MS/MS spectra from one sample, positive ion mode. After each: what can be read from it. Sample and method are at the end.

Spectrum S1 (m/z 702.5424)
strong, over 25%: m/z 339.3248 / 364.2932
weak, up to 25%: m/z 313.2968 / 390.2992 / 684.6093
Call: Composition C39H77NO7P+; not identified further. A better scan would help confirm this. Some main peaks are unassigned, so the spectrum may be mixed. Eluted at 57.9 min.

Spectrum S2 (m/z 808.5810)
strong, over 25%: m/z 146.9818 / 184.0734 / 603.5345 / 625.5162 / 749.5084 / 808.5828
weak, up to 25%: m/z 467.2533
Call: Tentative composition C44H84NNaO8P+. Eluted at 57.9 min.
Annotated peaks: 808.5828 = C44H84NNaO8P+ precursor | 749.5084 = C41H75NaO8P+ | 467.2533 = C23H41NaO6P+ | 146.9818 = C2H5NaO4P+

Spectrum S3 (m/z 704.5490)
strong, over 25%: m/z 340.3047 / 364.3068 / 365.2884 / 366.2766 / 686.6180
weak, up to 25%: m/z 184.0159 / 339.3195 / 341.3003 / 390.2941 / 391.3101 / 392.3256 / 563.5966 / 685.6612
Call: Tentative composition C39H77NO7P+. The selected precursor is its M+2 isotope peak. Eluted at 58.0 min.

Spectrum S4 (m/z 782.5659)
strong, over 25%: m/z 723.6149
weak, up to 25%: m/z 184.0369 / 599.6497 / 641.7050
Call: Tentative composition C42H82NNaO8P+. Some main peaks are unassigned, so the spectrum may be mixed. Eluted at 58.1 min.

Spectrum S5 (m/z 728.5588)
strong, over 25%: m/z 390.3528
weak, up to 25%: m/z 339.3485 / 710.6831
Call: Tentative composition C41H79NO7P+. A better scan would help confirm this. Eluted at 58.2 min.

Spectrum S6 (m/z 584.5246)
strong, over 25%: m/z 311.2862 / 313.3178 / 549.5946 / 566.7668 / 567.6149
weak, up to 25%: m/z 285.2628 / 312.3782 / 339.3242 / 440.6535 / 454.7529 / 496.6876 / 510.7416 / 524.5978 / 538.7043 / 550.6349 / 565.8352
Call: Tentative composition C35H70NO5+. Some main peaks are unassigned, so the spectrum may be mixed. Eluted at 58.2 min.

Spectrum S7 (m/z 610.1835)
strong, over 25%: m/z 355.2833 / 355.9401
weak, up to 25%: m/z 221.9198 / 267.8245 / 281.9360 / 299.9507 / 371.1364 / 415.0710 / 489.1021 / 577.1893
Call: Reads as siloxane background ion. A better scan would help confirm this. Eluted at 58.3 min.

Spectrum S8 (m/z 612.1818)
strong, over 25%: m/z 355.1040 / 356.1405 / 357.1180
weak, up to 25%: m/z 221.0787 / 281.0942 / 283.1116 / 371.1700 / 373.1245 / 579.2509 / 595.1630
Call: Tentative formulas, best first: C29H30N3O12+ (83% of fragment height). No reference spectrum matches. Eluted at 58.3 min.

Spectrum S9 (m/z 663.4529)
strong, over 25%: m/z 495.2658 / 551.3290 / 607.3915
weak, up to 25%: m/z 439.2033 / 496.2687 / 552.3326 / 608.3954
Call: Tentatively Tris(2,4-di-tert-butylphenyl)phosphate, CC(C)(C)c1ccc(OP(=O)(Oc2ccc(C(C)(C)C)cc2C(C)(C)C)Oc2ccc(C(C)(C)C)cc2C(C)(C)C)c(C(C)(C)C)c1 (C42H63O4P, [M+H]+). Eluted at 58.3 min.
Annotated peaks: 607.3915 = C38H56O4P+ | 551.3290 = C34H48O4P+ | 495.2658 = C30H40O4P+ | 439.2033 = C26H32O4P+
Possible structures for C42H63O4P [M+H]+ (probability): Tris(2,4-di-tert-butylphenyl)phosphate, CC(C)(C)c1ccc(OP(=O)(Oc2ccc(C(C)(C)C)cc2C(C)(C)C)Oc2ccc(C(C)(C)C)cc2C(C)(C)C)c(C(C)(C)C)c1 0.64 | not listed 0.36

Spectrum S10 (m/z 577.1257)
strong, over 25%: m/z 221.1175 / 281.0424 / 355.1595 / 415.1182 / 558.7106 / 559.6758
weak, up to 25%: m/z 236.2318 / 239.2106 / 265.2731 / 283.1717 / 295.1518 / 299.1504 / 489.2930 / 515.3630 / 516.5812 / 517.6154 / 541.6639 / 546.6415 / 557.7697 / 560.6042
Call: Reads as siloxane background ion. A better scan would help confirm this. Eluted at 58.4 min.

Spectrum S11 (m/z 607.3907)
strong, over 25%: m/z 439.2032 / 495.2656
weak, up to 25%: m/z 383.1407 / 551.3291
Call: Likely formula C38H55O4P ([M+H]+, ion C38H56O4P+). Eluted at 58.4 min.
Annotated peaks: 551.3291 = C34H48O4P+ | 495.2656 = C30H40O4P+ | 439.2032 = C26H32O4P+ | 383.1407 = C22H24O4P+
Possible structures for C38H55O4P [M+H]+ (probability): CC(C)(C)c1ccc(OP(=O)(Oc2ccc(C(C)(C)C)cc2C(C)(C)C)Oc2ccc(C(C)(C)C)cc2C(C)(C)C)cc1 (in silico) 0.16 | (2-tert-butylphenyl) bis(2,4-ditert-butylphenyl) phosphate, CC(C)(C)c1ccc(OP(=O)(Oc2ccccc2C(C)(C)C)Oc2ccc(C(C)(C)C)cc2C(C)(C)C)c(C(C)(C)C)c1 0.04 | not listed 0.80

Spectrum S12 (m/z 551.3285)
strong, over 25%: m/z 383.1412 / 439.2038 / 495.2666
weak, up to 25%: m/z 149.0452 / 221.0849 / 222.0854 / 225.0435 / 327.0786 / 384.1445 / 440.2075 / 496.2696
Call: [M+H]+ of C34H47O4P; a weak lead is bis(2,4-ditert-butylphenyl) phenyl phosphate, CC(C)(C)c1ccc(OP(=O)(Oc2ccccc2)Oc2ccc(C(C)(C)C)cc2C(C)(C)C)c(C(C)(C)C)c1 or something close to it. Likely class: Organic phosphoric acids and derivatives. Eluted at 58.4 min.
Annotated peaks: 495.2666 = C30H40O4P+ | 439.2038 = C26H32O4P+ | 383.1412 = C22H24O4P+ | 327.0786 = C18H16O4P+
Possible structures for C34H47O4P [M+H]+ (probability): bis(2,4-ditert-butylphenyl) phenyl phosphate, CC(C)(C)c1ccc(OP(=O)(Oc2ccccc2)Oc2ccc(C(C)(C)C)cc2C(C)(C)C)c(C(C)(C)C)c1 0.33 | not listed 0.67

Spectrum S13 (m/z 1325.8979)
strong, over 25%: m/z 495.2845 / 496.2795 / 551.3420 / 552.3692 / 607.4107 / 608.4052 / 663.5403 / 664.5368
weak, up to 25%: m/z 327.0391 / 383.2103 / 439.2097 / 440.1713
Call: Tentative composition C84H127O8P2+. This ion alone may not settle the call. Some main peaks are unassigned, so the spectrum may be mixed. Eluted at 58.5 min.

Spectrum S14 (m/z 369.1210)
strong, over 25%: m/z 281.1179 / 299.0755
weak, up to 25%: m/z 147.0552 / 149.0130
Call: Reads as siloxane background ion. A better scan would help confirm this. Eluted at 58.6 min.

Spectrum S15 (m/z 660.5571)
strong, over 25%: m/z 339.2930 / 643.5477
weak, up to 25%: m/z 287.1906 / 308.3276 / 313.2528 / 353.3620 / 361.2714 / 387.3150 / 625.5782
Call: Tentative composition C41H74NO5+. Eluted at 58.8 min.

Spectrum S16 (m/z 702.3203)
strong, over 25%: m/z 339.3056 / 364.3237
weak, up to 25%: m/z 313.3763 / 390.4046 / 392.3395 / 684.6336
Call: No formula scored well. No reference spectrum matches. Eluted at 58.9 min.

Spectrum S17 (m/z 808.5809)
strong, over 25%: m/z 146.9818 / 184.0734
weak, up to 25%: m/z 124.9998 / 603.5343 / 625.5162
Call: Tentative composition C44H84NNaO8P+. Likely class: Glycerophospholipids. A better scan would help confirm this. Eluted at 59.0 min.
Annotated peaks: 146.9818 = C2H5NaO4P+

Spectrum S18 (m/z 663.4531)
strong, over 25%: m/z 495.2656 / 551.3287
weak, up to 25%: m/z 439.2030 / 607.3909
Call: [M+H]+ of C42H63O4P, probably Tris(2,4-di-tert-butylphenyl)phosphate, CC(C)(C)c1ccc(OP(=O)(Oc2ccc(C(C)(C)C)cc2C(C)(C)C)Oc2ccc(C(C)(C)C)cc2C(C)(C)C)c(C(C)(C)C)c1. Eluted at 59.5 min.
Annotated peaks: 607.3909 = C38H56O4P+ | 551.3287 = C34H48O4P+ | 495.2656 = C30H40O4P+ | 439.2030 = C26H32O4P+
Possible structures for C42H63O4P [M+H]+ (probability): Tris(2,4-di-tert-butylphenyl)phosphate, CC(C)(C)c1ccc(OP(=O)(Oc2ccc(C(C)(C)C)cc2C(C)(C)C)Oc2ccc(C(C)(C)C)cc2C(C)(C)C)c(C(C)(C)C)c1 0.80 | tris(3,5-ditert-butylphenyl) phosphate, CC(C)(C)c1cc(OP(=O)(Oc2cc(C(C)(C)C)cc(C(C)(C)C)c2)Oc2cc(C(C)(C)C)cc(C(C)(C)C)c2)cc(C(C)(C)C)c1 0.04 | not listed 0.16

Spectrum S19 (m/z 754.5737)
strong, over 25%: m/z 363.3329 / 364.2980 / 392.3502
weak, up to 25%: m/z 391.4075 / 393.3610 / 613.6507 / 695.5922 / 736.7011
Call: Tentative composition C43H81NO7P+. Eluted at 59.7 min.

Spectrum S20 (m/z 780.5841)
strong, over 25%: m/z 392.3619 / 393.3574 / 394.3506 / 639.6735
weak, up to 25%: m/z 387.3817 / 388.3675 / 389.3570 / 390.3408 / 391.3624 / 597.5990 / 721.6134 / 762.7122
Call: Tentative composition C45H81NO7P+. The selected precursor is its M+2 isotope peak. Eluted at 59.8 min.

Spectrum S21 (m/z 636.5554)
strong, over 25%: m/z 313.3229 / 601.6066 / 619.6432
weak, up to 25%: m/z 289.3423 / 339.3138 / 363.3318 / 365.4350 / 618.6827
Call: Tentative composition C39H74NO5+. A better scan would help confirm this. Some main peaks are unassigned, so the spectrum may be mixed. Eluted at 59.8 min.

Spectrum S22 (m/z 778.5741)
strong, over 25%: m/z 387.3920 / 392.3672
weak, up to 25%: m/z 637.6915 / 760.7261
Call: Composition C45H81NO7P+; not identified further. A better scan would help confirm this. Eluted at 59.9 min.

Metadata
Organism: Homo sapiens
MS platform: LTQ Orbitrap Velos
Time: 12 h
Method: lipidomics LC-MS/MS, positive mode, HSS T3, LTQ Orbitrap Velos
Treatment: icMERS-CoV infection
Material: primary lung fibroblasts
Title: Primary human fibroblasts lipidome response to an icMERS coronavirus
